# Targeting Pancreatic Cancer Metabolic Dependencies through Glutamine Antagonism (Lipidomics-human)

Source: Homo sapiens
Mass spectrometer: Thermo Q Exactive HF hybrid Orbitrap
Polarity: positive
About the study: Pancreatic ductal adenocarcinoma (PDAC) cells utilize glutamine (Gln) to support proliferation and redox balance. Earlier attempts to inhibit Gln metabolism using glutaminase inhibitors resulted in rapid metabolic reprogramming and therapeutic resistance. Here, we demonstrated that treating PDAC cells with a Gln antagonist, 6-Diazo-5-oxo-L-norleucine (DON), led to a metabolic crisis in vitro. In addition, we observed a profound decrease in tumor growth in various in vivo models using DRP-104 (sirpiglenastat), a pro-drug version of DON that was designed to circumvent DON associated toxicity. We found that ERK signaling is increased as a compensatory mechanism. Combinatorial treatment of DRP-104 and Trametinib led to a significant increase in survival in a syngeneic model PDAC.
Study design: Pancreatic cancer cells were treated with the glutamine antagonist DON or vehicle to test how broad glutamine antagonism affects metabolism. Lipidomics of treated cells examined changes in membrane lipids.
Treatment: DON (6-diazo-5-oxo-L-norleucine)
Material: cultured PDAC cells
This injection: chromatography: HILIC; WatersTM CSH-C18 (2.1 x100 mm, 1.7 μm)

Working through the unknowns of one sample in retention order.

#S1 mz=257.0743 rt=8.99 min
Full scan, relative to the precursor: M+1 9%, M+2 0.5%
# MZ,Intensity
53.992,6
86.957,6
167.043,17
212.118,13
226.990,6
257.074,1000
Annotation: Ion formula probably C8H14N2NaO6+.

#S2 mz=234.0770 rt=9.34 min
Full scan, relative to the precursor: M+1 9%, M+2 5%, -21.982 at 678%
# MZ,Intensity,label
53.980,46,
101.892,38,
112.073,212,C4H11NNaO+
144.993,1000,C3H6NaO3S+ (loss of C4H11NO)
162.042,39,
234.077,978,precursor
Annotation: Ion formula probably C7H17NNaO4S+. Estimated probability 0.67.
Candidates for C7H17NO4S [M+Na]+, with the chance of each: C[N+](C)(CCO)CCCS(=O)(=O)[O-] (22%); something else (78%)

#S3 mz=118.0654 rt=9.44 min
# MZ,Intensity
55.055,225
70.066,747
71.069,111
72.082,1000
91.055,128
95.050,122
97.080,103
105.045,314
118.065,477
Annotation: Ion formula C8H8N+; adduct and structure open. Another ion of the same compound would help confirm this. The spectrum may be mixed.

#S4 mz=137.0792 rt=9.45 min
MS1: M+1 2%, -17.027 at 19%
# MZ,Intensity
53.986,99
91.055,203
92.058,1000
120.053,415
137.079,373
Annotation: Ion formula C8H10NO+; adduct and structure open. What was isolated is the M+1 isotope of that ion.

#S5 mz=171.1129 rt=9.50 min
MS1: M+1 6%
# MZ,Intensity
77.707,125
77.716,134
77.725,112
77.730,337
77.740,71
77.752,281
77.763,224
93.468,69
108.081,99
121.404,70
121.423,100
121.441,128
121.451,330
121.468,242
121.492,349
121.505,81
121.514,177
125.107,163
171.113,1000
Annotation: Likely formula C8H14N2O2 ([M+H]+, ion C8H15N2O2+). Much of the strong signal is not assigned to this ion.

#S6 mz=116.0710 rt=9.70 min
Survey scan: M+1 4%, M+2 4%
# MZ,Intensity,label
70.066,1000,C4H8N+ (loss of CH2O2)
77.710,12,
77.717,14,
77.722,15,
77.728,15,
77.748,16,
77.754,40,
77.763,21,
116.071,155,precursor
Annotation: Ion formula probably C5H10NO2+. This scan alone may not settle the call. Estimated probability 0.79.
Candidates for C5H9NO2 [M+H]+, with the chance of each: Proline, O=C(O)C1CCCN1 (23%); something else (77%)

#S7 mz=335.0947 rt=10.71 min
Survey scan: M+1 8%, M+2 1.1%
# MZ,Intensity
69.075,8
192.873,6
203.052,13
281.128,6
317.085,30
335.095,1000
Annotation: Ion formula probably C11H20NaO10+.

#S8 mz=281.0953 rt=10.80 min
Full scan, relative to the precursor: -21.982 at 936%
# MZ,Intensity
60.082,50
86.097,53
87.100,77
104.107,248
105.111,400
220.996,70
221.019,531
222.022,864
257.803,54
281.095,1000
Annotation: Ion formula C8H20NNaO6P+; adduct and structure open. What was isolated is the M+1 isotope of that ion.

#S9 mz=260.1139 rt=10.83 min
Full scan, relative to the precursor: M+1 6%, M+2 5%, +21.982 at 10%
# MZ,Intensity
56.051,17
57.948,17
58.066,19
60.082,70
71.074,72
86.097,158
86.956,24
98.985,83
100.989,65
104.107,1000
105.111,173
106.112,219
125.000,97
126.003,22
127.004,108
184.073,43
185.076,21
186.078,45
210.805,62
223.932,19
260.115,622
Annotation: Candidate ion formulas, none certain: C12H22NOS2+ (score 0.13, explains 37%); C11H18NO6+ (score 0.12, explains 43%). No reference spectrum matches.

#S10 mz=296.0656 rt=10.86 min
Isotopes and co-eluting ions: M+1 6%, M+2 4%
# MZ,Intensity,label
53.998,57,C2NO+
60.082,52,C3H10N+ protonated trimethylamine
86.097,156,C5H12N+
104.107,1000,C5H14NO+ choline
236.992,540,
296.066,932,precursor
Annotation: [M+K]+ of C8H20NO6P, probably Glycero-3-phosphocholine, C[N+](C)(C)CCOP(=O)([O-])OCC(O)CO. Estimated probability 0.87.
Candidates for C8H20NO6P [M+K]+, with the chance of each: Glycero-3-phosphocholine, C[N+](C)(C)CCOP(=O)([O-])OCC(O)CO (87%); something else (13%)

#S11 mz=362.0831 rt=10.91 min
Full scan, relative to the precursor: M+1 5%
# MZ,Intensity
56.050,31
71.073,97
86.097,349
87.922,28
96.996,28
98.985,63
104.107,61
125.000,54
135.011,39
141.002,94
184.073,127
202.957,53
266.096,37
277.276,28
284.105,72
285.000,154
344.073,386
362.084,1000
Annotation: Mass differences fit H2O to 344.073. No formula scored well. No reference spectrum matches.

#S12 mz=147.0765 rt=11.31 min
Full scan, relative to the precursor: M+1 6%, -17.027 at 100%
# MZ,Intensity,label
53.998,41,C2NO+ (loss of C3H11NO2)
54.001,42,
56.050,99,C3H6N+ (loss of C2H5NO3)
84.045,1000,C4H6NO+ (loss of CH5NO2)
95.087,42,
98.910,39,
130.050,558,C5H8NO3+ (loss of NH3)
138.042,42,
Annotation: [M+H]+ of C5H10N2O3, probably Glutamine, NC(=O)CCC(N)C(=O)O. Class: Carboxylic acids and derivatives. Estimated probability 0.89.
Candidates for C5H10N2O3 [M+H]+, with the chance of each: Glutamine, NC(=O)CCC(N)C(=O)O (89%); something else (11%)

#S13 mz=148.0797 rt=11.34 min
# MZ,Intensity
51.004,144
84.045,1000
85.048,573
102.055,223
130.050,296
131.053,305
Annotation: [M+H]+ of C5H10N2O3, probably Glutamine, NC(=O)CCC(N)C(=O)O. What was isolated is the M+1 isotope of that ion. Estimated probability 0.85. The spectrum may be mixed.

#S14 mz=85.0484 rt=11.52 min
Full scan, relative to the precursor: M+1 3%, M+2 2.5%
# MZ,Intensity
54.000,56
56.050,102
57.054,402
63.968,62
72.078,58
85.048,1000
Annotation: Mass differences fit CO to 57.054. No formula scored well. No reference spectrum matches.

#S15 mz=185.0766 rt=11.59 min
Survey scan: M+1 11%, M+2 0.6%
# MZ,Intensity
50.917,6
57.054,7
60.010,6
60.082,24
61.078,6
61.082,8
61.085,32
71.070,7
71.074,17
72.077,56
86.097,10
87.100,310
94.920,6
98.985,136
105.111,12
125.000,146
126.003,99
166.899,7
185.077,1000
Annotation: Mass differences fit C3H9N to 126.003, H3PO4 to 87.100. No formula scored well. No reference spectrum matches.

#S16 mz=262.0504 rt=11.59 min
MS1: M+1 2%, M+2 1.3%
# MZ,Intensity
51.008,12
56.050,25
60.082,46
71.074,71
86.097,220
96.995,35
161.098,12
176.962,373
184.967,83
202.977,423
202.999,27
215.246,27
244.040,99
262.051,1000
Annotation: Mass differences fit H2O to 244.040, C3H9N to 202.977. Candidate ion formulas, none certain: C6H17NO6PS+ (score 0.26, explains 88%); C11H13NNaO3S+ (score 0.08, explains 88%). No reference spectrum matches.
